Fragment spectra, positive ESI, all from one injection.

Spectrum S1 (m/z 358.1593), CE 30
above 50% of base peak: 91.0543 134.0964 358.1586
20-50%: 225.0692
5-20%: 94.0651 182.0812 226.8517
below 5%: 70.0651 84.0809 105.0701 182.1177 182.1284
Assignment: Formula candidates: C27H20N+ (score 0.59, explains 75%). Under C27H20N+: fragment formulas: 105.0701 C8H9+, 94.0651 C6H8N+, 91.0543 C7H7+, 70.0651 C4H8N+. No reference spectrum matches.

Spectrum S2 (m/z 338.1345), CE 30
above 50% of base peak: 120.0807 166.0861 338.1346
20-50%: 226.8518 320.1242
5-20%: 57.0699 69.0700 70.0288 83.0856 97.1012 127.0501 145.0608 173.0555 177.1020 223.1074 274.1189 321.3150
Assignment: Losses from the precursor: H2O to 320.1242, CH2O2 + H2O to 274.1189. Tentatively Asp-Gly-Phe, NC(CC(=O)O)C(=O)NCC(=O)NC(Cc1ccccc1)C(=O)O or a related isomer (C15H19N3O6, [M+H]+).
Chance of each structure for C15H19N3O6 [M+H]+: Asp-Gly-Phe, NC(CC(=O)O)C(=O)NCC(=O)NC(Cc1ccccc1)C(=O)O, p=62%; something else, p=38%

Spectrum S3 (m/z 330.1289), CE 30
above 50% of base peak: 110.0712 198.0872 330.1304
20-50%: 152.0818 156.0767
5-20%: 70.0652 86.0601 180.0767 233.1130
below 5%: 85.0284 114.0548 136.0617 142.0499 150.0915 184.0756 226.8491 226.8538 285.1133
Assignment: Losses from the precursor: C5H8O4 to 198.0872. Fragment formulas: 198.0872 C8H12N3O3+, 110.0712 C5H8N3+. Ion formula probably C13H20N3O7+.

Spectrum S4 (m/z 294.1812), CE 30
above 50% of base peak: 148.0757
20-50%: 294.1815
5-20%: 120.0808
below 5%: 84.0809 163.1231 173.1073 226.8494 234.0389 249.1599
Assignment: Ion formula probably C15H24N3O3+.

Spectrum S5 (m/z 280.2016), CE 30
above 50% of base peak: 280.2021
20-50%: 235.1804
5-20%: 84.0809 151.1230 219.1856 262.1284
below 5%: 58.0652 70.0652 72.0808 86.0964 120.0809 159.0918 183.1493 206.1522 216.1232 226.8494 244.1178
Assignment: Losses from the precursor: CH3NO to 235.1804. Fragments with one fitting formula: 151.1230 C9H15N2+, 84.0809 C5H10N+, 70.0652 C4H8N+. Often a marker: 84.0809 (lysine or pipecolate immonium); isomers are possible. Formula candidates: C15H26N3O2+ (score 0.40, explains 66%). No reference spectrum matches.

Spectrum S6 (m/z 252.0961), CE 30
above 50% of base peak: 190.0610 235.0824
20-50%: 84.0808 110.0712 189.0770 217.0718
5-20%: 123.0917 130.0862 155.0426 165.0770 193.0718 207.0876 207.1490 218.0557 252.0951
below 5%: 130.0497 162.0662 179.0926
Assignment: Ion formula probably C9H15N3NaO4+. Another ion of the same compound would help confirm this.

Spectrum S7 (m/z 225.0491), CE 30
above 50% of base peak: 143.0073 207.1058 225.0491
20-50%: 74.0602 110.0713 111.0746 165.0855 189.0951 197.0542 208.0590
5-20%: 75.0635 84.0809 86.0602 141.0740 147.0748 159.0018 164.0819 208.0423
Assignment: Losses from the precursor: CO to 197.0542. Fragments with one fitting formula: 86.0602 C4H8NO+, 74.0602 C3H8NO+. No formula scored well. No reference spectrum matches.

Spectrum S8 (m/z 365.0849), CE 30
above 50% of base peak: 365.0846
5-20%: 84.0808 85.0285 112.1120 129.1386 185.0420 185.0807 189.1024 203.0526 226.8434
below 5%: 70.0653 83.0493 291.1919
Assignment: Fragments with one fitting formula: 112.1120 C7H14N+, 85.0285 C4H5O2+, 84.0808 C5H10N+. Often a marker: 84.0808 (lysine or pipecolate immonium); isomers are possible. Formula candidates: C14H17N6O2S2+ (score 0.43, explains 80%); C15H23Cl2N2O2S+ (score 0.10, explains 80%). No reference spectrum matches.

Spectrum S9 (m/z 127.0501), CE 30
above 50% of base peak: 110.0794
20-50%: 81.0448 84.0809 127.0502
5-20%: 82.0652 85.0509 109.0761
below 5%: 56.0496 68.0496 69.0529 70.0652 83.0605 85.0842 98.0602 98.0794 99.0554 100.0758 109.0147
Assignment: Losses from the precursor: CH2O2 to 81.0448. Likely formula C5H6N2O2 ([M+H]+, ion C5H7N2O2+).

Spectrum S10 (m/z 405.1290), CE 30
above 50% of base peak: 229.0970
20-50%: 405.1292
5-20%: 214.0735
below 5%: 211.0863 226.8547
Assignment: Losses from the precursor: C6H8O6 to 229.0970. Formula candidates: C19H21N2O8+ (score 0.80, explains 76%). If right, neutral C19H20N2O8, [M+H]+. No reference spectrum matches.

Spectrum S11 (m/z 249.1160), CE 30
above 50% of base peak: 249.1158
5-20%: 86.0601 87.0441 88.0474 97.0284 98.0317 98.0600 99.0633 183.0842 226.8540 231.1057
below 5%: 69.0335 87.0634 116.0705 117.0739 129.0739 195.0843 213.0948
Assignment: Losses from the precursor: H2O to 231.1057, 2 H2O to 213.0948, 3 H2O to 195.0843, C5H8O4 to 117.0739. Ion formula C10H18NO6+; adduct and structure open. What was isolated is the M+1 isotope of that ion.

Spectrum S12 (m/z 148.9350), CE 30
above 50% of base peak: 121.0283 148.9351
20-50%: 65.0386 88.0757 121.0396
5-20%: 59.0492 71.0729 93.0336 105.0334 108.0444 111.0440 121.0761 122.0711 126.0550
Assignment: No formula scored well. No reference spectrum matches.

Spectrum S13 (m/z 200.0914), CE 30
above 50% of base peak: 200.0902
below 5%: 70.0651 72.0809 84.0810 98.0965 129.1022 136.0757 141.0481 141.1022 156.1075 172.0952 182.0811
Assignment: Losses from the precursor: H2O to 182.0811, CH2O2 + H2O to 136.0757. Fragments with one fitting formula: 136.0757 C8H10NO+, 72.0809 C4H10N+, 70.0651 C4H8N+. Often a marker: 136.0757 (tyrosine immonium), 70.0651 (proline immonium); isomers are possible. No formula scored well. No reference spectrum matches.

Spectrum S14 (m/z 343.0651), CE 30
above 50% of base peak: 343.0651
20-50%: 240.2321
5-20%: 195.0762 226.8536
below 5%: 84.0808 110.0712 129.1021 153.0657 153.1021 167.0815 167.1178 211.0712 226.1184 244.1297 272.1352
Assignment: Ion formula C10H16KN4O7+; adduct and structure open. Another ion of the same compound would help confirm this.

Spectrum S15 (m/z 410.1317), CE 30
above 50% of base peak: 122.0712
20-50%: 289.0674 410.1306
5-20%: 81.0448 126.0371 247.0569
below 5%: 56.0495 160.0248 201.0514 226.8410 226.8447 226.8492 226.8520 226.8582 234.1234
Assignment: Fragments with one fitting formula: 122.0712 C6H8N3+, 81.0448 C4H5N2+. No formula scored well. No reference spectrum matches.

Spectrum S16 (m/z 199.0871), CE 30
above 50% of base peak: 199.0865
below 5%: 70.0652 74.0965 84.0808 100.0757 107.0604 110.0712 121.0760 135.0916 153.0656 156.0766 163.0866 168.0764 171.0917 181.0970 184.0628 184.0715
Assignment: Losses from the precursor: CO to 171.0917. Fragments with one fitting formula: 171.0917 C11H11N2+, 135.0916 C8H11N2+, 121.0760 C7H9N2+. No formula scored well. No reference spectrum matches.

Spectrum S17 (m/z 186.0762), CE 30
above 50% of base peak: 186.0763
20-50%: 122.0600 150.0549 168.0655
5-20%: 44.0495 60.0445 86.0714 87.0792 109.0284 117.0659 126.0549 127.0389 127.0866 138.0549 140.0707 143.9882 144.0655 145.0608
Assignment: Losses from the precursor: H2O to 168.0655, 2 H2O to 150.0549, C2H2O to 144.0655, CH2O2 + H2O to 122.0600. Main product ions: 168.0655 C8H10NO3+, 150.0549 C8H8NO2+, 138.0549 C7H8NO2+, 122.0600 C7H8NO+. Likely formula C8H11NO4 ([M+H]+, ion C8H12NO4+).

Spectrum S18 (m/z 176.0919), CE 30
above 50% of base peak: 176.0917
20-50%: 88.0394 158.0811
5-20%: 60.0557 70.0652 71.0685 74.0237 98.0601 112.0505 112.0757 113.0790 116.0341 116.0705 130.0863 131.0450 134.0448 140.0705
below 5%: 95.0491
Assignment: Losses from the precursor: H2O to 158.0811, C3H6 to 134.0448, C2H4O2 to 116.0705, CH2O2 + H2O to 112.0757. Likely formula C7H13NO4 ([M+H]+, ion C7H14NO4+). Class: Carboxylic acids and derivatives.

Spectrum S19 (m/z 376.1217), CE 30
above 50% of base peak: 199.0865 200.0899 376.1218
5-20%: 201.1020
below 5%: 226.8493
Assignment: Losses from the precursor: C6H8O6 to 200.0899. Ion formula probably C13H23NNaO10+. Another ion of the same compound would help confirm this.

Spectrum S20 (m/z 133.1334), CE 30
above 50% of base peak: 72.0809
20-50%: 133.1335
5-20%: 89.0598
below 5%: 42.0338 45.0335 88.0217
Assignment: Likely formula C6H16N2O ([M+H]+, ion C6H17N2O+). Class: Organonitrogen compounds.

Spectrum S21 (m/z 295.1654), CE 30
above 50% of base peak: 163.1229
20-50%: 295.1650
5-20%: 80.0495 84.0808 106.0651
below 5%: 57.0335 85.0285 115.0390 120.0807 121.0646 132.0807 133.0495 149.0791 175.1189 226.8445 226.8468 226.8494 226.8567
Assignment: Losses from the precursor: C5H8O4 to 163.1229. Fragments with one fitting formula: 163.1229 C10H15N2+, 84.0808 C5H10N+, 80.0495 C5H6N+. Formula candidates: C15H23N2O4+ (score 0.69, explains 79%). If right, neutral C15H22N2O4, [M+H]+. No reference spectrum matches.

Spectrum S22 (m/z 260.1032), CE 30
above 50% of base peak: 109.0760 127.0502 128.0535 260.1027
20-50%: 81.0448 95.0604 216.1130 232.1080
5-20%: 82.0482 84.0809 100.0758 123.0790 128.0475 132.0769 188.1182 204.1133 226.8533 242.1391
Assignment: Losses from the precursor: CO to 232.1080, CO2 to 216.1130. Fragments with one fitting formula: 127.0502 C5H7N2O2+, 109.0760 C6H9N2+, 95.0604 C5H7N2+. No formula scored well. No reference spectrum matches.

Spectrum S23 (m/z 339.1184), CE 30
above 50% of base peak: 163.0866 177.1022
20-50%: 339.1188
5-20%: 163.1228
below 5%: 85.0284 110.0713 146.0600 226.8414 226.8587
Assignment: Losses from the precursor: C6H8O6 to 163.0866. Ion formula probably C15H19N2O7+.

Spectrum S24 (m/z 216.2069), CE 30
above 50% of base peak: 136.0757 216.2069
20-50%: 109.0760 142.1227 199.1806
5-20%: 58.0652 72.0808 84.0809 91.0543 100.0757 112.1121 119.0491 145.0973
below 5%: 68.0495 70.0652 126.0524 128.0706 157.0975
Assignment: Losses from the precursor: NH3 to 199.1806. Peaks explained: 199.1806 C11H23N2O+, 142.1227 C8H16NO+, 109.0760 C6H9N2+, 91.0543 C7H7+. Likely formula C11H25N3O ([M+H]+, ion C11H26N3O+). Class: Carboximidic acids and derivatives.

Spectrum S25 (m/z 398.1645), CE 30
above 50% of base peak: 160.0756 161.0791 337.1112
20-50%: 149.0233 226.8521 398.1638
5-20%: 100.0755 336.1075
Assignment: Ion formula probably C18H25N2O8+. What was isolated is the M+1 isotope of that ion.
